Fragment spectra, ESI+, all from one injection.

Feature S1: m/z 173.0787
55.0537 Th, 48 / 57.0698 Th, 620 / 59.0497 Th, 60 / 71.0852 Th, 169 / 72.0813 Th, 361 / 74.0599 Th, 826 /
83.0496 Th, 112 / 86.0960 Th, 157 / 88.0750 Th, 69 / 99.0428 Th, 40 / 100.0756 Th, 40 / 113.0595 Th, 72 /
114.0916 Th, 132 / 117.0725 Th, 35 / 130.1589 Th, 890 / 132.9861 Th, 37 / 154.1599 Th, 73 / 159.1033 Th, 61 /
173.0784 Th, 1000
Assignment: By mass alone: 71.0852 C5H11+, 59.0497 C3H7O+, 57.0698 C4H9+, 55.0537 C4H7+. No confident formula. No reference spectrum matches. Observed at 14.4 min.

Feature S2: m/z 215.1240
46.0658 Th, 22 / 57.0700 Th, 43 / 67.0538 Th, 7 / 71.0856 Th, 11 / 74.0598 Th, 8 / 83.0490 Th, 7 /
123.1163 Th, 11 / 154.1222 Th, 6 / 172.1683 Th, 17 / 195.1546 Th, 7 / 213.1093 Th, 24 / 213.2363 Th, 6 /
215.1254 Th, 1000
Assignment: Best ion formula, uncertain: C9H20NaO4+. Observed at 14.5 min.

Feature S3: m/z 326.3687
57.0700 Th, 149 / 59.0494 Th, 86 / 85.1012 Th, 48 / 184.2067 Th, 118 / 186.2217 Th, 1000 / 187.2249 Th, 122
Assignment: By mass alone: 59.0494 C3H7O+, 57.0700 C4H9+. No confident formula. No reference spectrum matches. Observed at 14.5 min.

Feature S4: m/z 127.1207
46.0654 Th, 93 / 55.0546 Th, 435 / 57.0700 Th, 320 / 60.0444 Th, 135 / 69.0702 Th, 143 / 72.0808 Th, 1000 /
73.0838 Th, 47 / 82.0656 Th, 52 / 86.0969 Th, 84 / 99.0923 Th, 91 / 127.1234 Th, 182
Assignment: By mass alone: 46.0654 C2H8N+. No confident formula. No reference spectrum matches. Observed at 14.6 min.

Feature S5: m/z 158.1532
46.0654 Th, 65 C2H8N+ / 55.0183 Th, 70 C3H3O+ / 57.0701 Th, 308 C4H9+ / 58.0654 Th, 1000 C3H8N+ / 59.0687 Th, 42 / 81.0699 Th, 40 /
85.0649 Th, 178 C5H9O+ loss of C4H11N / 99.0443 Th, 760 / 100.0477 Th, 32 / 100.1128 Th, 55 C6H14N+ loss of C3H6O / 102.0919 Th, 113 C5H12NO+ loss of C4H8 / 102.1283 Th, 713 C6H16N+ loss of C3H4O /
103.1314 Th, 49 / 123.1169 Th, 171 C9H15+ loss of H2O + NH3 / 156.1756 Th, 48
Assignment: [M+H]+ of C9H19NO; best candidate, uncertain: 2,2,6,6-Tetramethyl-4-piperidinol, CC1(C)CC(O)CC(C)(C)N1. A better scan would help confirm this. Observed at 14.7 min.
Structure candidates for C9H19NO [M+H]+, most likely first: 2,2,6,6-Tetramethyl-4-piperidinol, CC1(C)CC(O)CC(C)(C)N1 0.56; none of these 0.44

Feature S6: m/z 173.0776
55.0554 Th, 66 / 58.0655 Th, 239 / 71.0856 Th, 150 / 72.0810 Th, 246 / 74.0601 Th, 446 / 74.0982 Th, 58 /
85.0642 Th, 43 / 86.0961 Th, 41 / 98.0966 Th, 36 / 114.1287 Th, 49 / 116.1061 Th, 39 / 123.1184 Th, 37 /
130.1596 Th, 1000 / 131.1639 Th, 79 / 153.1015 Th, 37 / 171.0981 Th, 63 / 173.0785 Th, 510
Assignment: By mass alone: 71.0856 C5H11+. No confident formula. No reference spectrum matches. Observed at 14.8 min.

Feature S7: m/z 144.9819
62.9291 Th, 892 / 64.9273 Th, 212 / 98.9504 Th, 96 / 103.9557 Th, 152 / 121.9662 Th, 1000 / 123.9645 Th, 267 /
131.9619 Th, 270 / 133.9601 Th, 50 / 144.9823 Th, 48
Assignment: Reads as inorganic or metal-containing ion. Observed at 14.8 min.

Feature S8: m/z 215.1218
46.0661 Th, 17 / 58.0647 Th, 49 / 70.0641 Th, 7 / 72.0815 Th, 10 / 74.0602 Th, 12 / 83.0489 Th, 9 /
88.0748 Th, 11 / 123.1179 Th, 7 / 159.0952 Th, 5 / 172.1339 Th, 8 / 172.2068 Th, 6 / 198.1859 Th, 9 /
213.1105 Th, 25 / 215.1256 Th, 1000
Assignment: By mass alone: 123.1179 C9H15+, 88.0748 C4H10NO+, 74.0602 C3H8NO+, 72.0815 C4H10N+, 70.0641 C4H8N+, 58.0647 C3H8N+, 46.0661 C2H8N+. Possible markers: 70.0641 (proline immonium). No confident formula. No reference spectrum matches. Observed at 14.9 min.

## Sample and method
Organism: Taonia atomaria
Acquired on: LCMS-qTOF
Preparation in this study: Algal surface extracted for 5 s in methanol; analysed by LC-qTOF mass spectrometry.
Material: algal surface extract
Extract: methanol, 5 s surface dip
Project: Taonia atomaria EMPREINTES project
